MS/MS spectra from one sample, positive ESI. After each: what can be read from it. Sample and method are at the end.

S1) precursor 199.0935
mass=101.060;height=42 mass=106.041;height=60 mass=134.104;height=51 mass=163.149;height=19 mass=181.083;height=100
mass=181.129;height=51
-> Precursor loses H2O to 181.083. Retention 1.0 min.

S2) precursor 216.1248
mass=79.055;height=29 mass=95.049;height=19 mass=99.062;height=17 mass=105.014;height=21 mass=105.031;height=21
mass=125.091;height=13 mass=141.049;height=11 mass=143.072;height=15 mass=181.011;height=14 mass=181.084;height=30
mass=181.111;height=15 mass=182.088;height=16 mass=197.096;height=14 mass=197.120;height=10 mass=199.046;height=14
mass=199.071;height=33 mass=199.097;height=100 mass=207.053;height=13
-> Ion formula probably C10H18NO4+. This scan alone may not settle the call. Retention 2.2 min.
Fragment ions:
199.097 C10H15O4+ loss of NH3
181.084 C10H13O3+ loss of H2O + NH3
95.049 C6H7O+
79.055 C6H7+

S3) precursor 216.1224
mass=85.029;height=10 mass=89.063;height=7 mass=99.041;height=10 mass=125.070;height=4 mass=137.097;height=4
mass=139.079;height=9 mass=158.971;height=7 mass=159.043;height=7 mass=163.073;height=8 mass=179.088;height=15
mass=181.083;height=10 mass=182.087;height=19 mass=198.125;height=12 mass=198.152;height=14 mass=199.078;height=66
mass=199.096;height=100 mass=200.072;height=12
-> Ion formula probably C10H18NO4+. Retention 2.2 min.

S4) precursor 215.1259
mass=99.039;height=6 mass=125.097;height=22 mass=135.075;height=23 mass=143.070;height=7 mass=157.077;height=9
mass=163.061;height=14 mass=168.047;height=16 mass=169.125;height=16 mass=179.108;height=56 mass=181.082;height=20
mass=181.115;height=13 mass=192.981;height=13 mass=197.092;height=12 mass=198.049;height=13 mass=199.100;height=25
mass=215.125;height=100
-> Ion formula probably C11H19O4+. The call may need more than this one scan. Retention 2.2 min.

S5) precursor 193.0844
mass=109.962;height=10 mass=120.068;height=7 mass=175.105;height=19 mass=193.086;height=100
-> Ion formula probably C11H13O3+. This ion alone may not settle the call. Retention 2.4 min.

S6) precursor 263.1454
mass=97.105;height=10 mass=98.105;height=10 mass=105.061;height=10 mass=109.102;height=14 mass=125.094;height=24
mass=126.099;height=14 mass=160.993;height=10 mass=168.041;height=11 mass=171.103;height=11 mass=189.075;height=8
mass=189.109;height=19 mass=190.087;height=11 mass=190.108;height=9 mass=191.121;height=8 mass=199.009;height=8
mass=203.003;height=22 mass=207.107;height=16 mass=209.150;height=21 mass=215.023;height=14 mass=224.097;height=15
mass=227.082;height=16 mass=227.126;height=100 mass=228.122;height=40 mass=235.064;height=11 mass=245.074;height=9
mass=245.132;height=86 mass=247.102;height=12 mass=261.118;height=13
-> Ion formula probably C12H23O6+. This scan alone may not settle the call. Retention 3.0 min.

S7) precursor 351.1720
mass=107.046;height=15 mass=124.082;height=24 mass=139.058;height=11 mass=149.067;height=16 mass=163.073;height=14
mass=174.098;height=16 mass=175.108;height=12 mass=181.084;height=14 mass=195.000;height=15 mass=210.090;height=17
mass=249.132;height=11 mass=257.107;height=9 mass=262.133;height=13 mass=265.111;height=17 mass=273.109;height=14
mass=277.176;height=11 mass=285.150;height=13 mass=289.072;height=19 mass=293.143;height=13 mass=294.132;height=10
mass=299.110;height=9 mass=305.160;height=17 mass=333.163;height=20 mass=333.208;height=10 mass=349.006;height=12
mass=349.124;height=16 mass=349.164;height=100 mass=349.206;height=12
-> Precursor loses H2O to 333.163. Tentative formulas, best first: C14H27N2O8+ (score 0.09, explains 63%). Retention 3.2 min.

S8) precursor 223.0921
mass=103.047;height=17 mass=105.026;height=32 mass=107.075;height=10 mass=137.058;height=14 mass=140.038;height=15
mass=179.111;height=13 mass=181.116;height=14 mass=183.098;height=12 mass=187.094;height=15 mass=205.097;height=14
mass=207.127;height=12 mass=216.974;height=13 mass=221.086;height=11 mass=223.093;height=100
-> Ion formula probably C10H16NaO4+. This ion alone may not settle the call. Retention 3.3 min.

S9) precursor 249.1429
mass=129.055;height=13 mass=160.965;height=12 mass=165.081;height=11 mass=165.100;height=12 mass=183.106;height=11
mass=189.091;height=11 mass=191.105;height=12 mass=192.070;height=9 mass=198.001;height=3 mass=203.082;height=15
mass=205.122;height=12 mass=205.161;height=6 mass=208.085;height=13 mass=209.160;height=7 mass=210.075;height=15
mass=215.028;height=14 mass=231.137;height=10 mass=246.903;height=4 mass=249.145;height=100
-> Ion formula probably C13H22NaO3+. This ion alone may not settle the call. Retention 3.4 min.

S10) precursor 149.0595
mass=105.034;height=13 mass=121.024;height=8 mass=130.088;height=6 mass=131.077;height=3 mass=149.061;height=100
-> Ion formula probably C9H9O2+. May be an in-source fragment. Retention 5.0 min.

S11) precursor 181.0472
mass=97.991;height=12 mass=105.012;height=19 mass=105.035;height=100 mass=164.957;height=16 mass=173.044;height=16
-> Tentative formulas, best first: C9H9O4+ (score 0.26, explains 39%). Retention 5.1 min.

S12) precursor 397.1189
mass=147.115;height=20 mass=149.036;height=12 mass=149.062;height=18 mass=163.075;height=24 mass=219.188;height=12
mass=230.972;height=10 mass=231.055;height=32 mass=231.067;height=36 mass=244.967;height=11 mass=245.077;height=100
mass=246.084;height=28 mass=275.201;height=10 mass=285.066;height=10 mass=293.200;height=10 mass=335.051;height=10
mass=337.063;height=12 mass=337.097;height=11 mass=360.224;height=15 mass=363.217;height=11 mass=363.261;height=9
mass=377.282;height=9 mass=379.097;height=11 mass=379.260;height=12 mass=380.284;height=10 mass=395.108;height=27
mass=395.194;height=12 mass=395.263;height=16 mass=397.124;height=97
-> Precursor loses C2H4O2 to 337.097. Tentative formulas, best first: C15H22N2NaO9+ (score 0.11, explains 63%). Retention 5.6 min.

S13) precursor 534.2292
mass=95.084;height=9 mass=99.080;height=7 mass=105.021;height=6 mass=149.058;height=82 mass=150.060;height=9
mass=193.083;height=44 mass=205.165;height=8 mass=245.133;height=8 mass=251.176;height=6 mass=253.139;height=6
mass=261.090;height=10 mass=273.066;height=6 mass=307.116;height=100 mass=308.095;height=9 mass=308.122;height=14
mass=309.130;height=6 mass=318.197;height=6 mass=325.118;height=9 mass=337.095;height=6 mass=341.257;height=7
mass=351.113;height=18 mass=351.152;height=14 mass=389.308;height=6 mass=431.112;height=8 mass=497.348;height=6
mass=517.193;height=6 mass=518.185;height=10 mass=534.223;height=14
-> Likely formula C27H32O10 ([M+NH4]+, ion C27H36NO10+). Likely class: Benzene and substituted derivatives. This scan alone may not settle the call. Retention 5.8 min.
Chance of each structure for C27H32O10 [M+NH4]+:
O=C(CCCC(=O)OCCOCCOC(=O)c1ccccc1)OCCOCCOC(=O)c1ccccc1 (in silico) (0.18)
other (0.82)
Fragment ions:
337.095 C16H17O8+
309.130 C16H21O6+
308.095 C11H18NO9+
307.116 C16H19O6+
261.090 C18H13O2+
245.133 C19H17+
149.058 C9H9O2+
99.080 C6H11O+
95.084 C7H11+

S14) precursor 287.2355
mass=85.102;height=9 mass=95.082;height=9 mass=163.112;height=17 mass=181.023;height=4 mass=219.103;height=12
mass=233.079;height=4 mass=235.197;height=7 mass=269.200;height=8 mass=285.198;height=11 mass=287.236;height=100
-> Ion formula probably C18H32NaO+. This ion alone may not settle the call. Retention 7.1 min.

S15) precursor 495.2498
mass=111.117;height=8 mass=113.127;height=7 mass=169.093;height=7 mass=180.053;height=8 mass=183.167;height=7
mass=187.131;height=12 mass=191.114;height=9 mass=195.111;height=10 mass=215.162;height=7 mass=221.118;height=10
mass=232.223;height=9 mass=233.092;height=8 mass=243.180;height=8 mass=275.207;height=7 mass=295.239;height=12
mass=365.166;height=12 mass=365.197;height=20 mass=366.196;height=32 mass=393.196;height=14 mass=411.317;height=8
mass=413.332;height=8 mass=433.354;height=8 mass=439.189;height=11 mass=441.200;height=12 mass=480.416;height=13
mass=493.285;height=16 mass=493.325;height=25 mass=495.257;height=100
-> Precursor loses C4H8 to 439.189. By mass alone: 111.117 C8H15+. Retention 7.3 min.

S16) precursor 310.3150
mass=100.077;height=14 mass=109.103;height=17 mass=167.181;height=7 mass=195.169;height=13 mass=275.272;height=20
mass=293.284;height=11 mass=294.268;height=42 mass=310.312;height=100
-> By mass alone: 167.181 C12H23+, 109.103 C8H13+. Retention 7.8 min.

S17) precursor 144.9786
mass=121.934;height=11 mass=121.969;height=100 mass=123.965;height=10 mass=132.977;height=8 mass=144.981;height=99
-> Reads as inorganic or metal-containing ion. This scan alone may not settle the call. Retention 9.6 min.

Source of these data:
Source given for the study: environmental samples
MS platform: maXis
Study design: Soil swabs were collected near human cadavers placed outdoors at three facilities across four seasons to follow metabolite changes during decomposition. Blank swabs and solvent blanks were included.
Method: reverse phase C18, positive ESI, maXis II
Material: soil swab near human cadaver
Treatment: cadaver decomposition
Setting: temperate forest facility
Dataset: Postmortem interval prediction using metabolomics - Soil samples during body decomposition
